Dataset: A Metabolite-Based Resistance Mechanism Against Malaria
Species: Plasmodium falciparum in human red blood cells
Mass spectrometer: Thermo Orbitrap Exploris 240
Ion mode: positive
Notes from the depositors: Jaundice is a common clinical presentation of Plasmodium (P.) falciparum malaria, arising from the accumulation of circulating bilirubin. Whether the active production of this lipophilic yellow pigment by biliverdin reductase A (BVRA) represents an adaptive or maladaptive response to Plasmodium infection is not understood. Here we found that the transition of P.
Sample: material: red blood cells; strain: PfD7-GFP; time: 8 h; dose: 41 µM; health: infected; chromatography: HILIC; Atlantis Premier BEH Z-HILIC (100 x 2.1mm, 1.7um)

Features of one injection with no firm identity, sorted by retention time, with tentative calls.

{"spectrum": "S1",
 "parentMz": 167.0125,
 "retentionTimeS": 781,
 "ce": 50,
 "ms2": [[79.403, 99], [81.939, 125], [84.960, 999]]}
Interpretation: Reads as inorganic or metal-containing ion. This scan alone may not settle the call. (p = 0.78)

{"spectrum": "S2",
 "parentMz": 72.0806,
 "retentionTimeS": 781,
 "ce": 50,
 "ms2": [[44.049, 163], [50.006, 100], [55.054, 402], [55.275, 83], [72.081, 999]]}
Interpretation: Ion C4H10N+, likely [M+H]+ of C4H9N; structure open. (p = 0.86).
Chance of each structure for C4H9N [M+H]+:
  Pyrrolidine, C1CCNC1 (18%)
  other (82%)
Fragment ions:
  72.081 = C4H10N+ (precursor)
  55.054 = C4H7+ (loss of NH3)
  44.049 = C2H6N+ (loss of C2H4)

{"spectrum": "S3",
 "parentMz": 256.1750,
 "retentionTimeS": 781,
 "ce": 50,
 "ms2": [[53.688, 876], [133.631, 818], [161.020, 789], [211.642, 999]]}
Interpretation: Ion formula C10H26NO6+; adduct and structure open. Another ion of the same compound would help confirm this. Some main peaks are unassigned, so the spectrum may be mixed.

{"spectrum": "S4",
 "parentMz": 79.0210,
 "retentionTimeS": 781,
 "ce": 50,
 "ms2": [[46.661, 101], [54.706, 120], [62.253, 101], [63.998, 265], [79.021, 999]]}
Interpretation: Ion formula C2H7OS+; adduct and structure open. This scan alone may not settle the call.

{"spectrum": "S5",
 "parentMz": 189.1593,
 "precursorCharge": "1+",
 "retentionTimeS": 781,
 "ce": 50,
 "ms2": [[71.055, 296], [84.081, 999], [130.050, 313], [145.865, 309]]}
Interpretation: Tentative composition C9H21N2O2+. (p = 0.83).
Fragment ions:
  84.081 = C5H10N+

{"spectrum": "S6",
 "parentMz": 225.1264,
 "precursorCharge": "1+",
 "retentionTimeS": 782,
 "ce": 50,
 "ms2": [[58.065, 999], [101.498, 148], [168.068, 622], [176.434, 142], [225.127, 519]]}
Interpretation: Ion formula C8H21N2O3S+; adduct and structure open. Class: Organic sulfonic acids and derivatives. (p = 1.00).
Chance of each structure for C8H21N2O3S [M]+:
  3-aminopropyl-dimethyl-(3-sulfopropyl)azanium, C[N+](C)(CCCN)CCCS(=O)(=O)O (30%)
  other (70%)
Fragment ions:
  225.127 = C8H21N2O3S+ (precursor)
  168.068 = C5H14NO3S+ (loss of C3H7N)
  58.065 = C3H8N+

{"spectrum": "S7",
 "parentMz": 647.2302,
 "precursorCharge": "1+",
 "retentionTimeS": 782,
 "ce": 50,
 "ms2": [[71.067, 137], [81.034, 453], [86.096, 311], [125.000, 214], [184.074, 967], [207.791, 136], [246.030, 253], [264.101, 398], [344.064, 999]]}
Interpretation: Unknown.

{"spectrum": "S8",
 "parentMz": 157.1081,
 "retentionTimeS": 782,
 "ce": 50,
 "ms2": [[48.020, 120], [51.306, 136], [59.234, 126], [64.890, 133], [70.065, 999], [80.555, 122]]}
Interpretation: Ion formula C6H13N4O+; adduct and structure open. (p = 0.95).
Chance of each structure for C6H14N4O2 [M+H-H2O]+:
  Arginine, NC(N)=NCCCC(N)C(=O)O (30%)
  other (70%)
Fragment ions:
  70.065 = C4H8N+ (loss of C2H5N3O)

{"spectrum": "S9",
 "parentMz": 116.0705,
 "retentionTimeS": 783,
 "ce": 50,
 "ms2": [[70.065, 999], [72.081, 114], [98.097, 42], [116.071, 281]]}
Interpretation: Ion C5H10NO2+, likely [M+H]+ of C5H9NO2; structure open. Class: Carboxylic acids and derivatives. (p = 0.83).
Chance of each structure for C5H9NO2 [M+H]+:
  Proline, O=C(O)C1CCCN1 (34%)
  other (66%)
Fragment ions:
  116.071 = C5H10NO2+ (precursor)
  72.081 = C4H10N+ (loss of CO2)
  70.065 = C4H8N+ (loss of CH2O2)

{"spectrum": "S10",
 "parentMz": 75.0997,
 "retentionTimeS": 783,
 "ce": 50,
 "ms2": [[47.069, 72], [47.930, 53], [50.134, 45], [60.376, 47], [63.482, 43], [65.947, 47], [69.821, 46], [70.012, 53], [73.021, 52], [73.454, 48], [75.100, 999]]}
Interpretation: Ion formula C4H12N+; adduct and structure open. The selected precursor is its M+1 isotope peak.

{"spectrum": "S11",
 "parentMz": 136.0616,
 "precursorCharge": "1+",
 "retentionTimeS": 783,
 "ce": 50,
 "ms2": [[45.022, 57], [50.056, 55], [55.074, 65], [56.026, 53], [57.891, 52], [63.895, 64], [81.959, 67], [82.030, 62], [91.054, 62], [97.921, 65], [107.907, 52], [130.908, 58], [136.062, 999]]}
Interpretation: Ion formula C5H6N5+; adduct and structure open. This scan alone may not settle the call.

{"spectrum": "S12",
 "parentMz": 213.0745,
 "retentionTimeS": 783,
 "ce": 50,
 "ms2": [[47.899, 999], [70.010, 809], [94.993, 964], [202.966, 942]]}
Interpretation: Ion formula C6H14KN4O2+; adduct and structure open. Another ion of the same compound would help confirm this. Some main peaks are unassigned, so the spectrum may be mixed.

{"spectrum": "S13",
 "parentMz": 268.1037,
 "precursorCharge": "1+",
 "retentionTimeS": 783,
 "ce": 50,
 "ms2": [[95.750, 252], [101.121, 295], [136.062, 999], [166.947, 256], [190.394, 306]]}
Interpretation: Ion C10H14N5O4+, likely [M+H]+ of C10H13N5O4; structure open. Some main peaks are unassigned, so the spectrum may be mixed.

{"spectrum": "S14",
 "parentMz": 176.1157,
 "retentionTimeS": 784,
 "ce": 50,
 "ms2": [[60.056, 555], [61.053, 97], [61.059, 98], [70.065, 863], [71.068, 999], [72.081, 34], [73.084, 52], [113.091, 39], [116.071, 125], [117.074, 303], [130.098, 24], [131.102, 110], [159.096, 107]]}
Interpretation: Unassigned. The spectrum may be mixed.

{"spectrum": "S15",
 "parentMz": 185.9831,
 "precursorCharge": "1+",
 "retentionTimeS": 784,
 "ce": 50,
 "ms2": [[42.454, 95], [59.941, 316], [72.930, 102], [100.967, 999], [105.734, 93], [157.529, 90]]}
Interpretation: Reads as inorganic or metal-containing ion. This scan alone may not settle the call. (p = 0.78)

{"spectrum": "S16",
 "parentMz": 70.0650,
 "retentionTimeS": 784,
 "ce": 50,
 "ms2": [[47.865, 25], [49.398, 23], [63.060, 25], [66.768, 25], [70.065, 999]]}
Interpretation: Ion formula C4H8N+; adduct and structure open. Possibly formed in the source.

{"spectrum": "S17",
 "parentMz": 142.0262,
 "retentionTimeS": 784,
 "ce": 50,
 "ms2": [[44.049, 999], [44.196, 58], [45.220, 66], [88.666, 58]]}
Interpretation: Tentatively Ethanolamine phosphate, NCCOP(=O)(O)O (C2H8NO4P, [M+H]+). This scan alone may not settle the call. (p = 0.56).
Chance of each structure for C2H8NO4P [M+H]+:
  Ethanolamine phosphate, NCCOP(=O)(O)O (56%)
  other (44%)
Fragment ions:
  44.049 = C2H6N+ (loss of H3PO4)

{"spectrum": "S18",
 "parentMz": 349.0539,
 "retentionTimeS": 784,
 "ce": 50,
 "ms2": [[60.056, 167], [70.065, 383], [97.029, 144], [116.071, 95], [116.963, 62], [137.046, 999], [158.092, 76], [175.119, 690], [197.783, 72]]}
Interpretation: Tentatively Inosine-5'-monophosphate, O=c1nc[nH]c2c1ncn2C1OC(COP(=O)(O)O)C(O)C1O or a related isomer (C10H13N4O8P, [M+H]+). Class: Purine nucleotides. (p = 0.57) The spectrum may be mixed.
Chance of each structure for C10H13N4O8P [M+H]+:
  Inosine-5'-monophosphate, O=c1nc[nH]c2c1ncn2C1OC(COP(=O)(O)O)C(O)C1O (32%)
  O=P(O)(O)OCC1OC(Oc2ncnc3nc[nH]c23)C(O)C1O (4%)
  Inosine 2'-phosphate, O=c1nc[nH]c2c1ncn2C1OC(CO)C(O)C1OP(=O)(O)O (4%)
  inosine 3'-monophosphate, O=P(O)(O)OC1C(CO)OC(n2cnc3c(O)ncnc32)C1O (3%)
  other (57%)
Fragment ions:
  158.092 = C6H12N3O2+
  137.046 = C5H5N4O+
  116.071 = C5H10NO2+
  97.029 = C5H5O2+
  70.065 = C4H8N+

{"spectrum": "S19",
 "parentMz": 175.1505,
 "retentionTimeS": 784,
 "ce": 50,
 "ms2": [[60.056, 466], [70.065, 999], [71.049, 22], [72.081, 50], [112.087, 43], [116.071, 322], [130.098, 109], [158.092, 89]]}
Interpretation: No annotation. The spectrum may be mixed.

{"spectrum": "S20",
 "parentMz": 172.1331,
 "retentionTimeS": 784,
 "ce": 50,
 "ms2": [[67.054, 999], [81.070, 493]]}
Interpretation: Ion formula C9H18NO2+; adduct and structure open. This scan alone may not settle the call. (p = 0.97).
Fragment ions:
  81.070 = C6H9+ (loss of C3H9NO2)
  67.054 = C5H7+

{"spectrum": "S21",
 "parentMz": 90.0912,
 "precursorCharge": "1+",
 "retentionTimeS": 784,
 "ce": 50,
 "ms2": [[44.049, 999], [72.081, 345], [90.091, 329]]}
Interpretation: Ion C4H12NO+, likely [M+H]+ of C4H11NO; structure open. Class: Organonitrogen compounds. (p = 0.99) The spectrum may be mixed.
Chance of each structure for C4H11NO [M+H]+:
  Dimethylethanolamine, CN(C)CCO (40%)
  2-(ethylamino)ethanol, CCNCCO (12%)
  3-(methylamino)propan-1-ol, CNCCCO (4%)
  other (44%)
Fragment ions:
  90.091 = C4H12NO+ (precursor)
  72.081 = C4H10N+ (loss of H2O)
  44.049 = C2H6N+ (loss of C2H6O)

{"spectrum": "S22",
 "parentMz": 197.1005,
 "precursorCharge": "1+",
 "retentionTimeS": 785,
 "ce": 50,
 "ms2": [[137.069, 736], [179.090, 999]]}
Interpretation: Ion formula C6H14N4NaO2+; adduct and structure open. (p = 0.91).
Chance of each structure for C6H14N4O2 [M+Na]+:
  Arginine, NC(N)=NCCCC(N)C(=O)O (15%)
  other (85%)
Fragment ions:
  179.090 = C6H12N4NaO+ (loss of H2O)
  137.069 = C5H10N2NaO+ (loss of CH4N2O)

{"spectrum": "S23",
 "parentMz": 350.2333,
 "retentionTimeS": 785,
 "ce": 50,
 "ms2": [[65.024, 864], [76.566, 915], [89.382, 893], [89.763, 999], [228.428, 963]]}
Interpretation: Ion formula C12H29N8O4+; adduct and structure open. The selected precursor is its M+1 isotope peak.

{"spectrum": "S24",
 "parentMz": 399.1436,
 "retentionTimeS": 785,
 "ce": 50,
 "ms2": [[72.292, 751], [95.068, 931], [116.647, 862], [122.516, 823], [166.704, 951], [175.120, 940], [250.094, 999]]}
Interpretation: C15H23N6O5S, seen as [M]+; assigned to S-adenosyl-L-methionine, C[S+](CCC(N)C(=O)O)CC1OC(n2cnc3c(N)ncnc32)C(O)C1O. Some main peaks are unassigned, so the spectrum may be mixed. The spectrum may be mixed.

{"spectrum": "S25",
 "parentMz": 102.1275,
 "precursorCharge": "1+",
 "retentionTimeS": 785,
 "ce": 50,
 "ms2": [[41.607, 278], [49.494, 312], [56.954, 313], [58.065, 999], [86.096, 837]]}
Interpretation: Ion C6H16N+, likely [M+H]+ of C6H15N; structure open. Class: Organonitrogen compounds. (p = 0.83).
Chance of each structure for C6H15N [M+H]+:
  1,3-Dimethylbutylamine, CC(C)CC(C)N (35%)
  Triethylamine, CCN(CC)CC (17%)
  N,N-dimethylbutylamine, CCCCN(C)C (8%)
  other (40%)
Fragment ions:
  86.096 = C5H12N+ (loss of CH4)
  58.065 = C3H8N+ (loss of C3H8)

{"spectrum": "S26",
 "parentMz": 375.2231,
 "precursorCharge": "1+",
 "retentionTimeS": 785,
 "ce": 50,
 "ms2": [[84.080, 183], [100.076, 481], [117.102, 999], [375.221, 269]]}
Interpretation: Tentative composition C16H31N4O6+. (p = 0.68).
Fragment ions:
  375.221 = C16H31N4O6+ (precursor)
  117.102 = C5H13N2O+
  100.076 = C5H10NO+
  84.080 = C5H10N+

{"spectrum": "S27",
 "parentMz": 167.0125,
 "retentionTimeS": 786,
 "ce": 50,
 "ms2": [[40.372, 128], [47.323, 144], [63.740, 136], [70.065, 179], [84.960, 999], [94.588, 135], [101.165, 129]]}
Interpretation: Reads as inorganic or metal-containing ion. This scan alone may not settle the call. (p = 0.78)

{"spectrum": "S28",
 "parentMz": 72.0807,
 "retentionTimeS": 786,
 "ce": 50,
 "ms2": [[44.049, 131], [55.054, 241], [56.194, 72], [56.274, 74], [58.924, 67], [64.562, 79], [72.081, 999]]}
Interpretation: Ion C4H10N+, likely [M+H]+ of C4H9N; structure open. (p = 0.86).
Chance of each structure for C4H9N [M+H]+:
  Pyrrolidine, C1CCNC1 (18%)
  other (82%)
Fragment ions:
  72.081 = C4H10N+ (precursor)
  55.054 = C4H7+ (loss of NH3)
  44.049 = C2H6N+ (loss of C2H4)

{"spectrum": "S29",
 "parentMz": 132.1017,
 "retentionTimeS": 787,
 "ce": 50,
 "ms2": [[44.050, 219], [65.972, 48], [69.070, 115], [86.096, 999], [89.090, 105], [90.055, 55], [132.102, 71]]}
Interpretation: Likely Leucine, CC(C)CC(N)C(=O)O or a close isomer (C6H13NO2, [M+H]+). Class: Carboxylic acids and derivatives. (p = 0.81).
Chance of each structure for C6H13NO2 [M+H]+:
  Leucine, CC(C)CC(N)C(=O)O (81%)
  other (19%)
Fragment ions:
  132.102 = C6H14NO2+ (precursor)
  90.055 = C3H8NO2+ (loss of C3H6)
  86.096 = C5H12N+ (loss of CH2O2)
  69.070 = C5H9+ (loss of CH5NO2)
  44.050 = C2H6N+ (loss of C4H8O2)
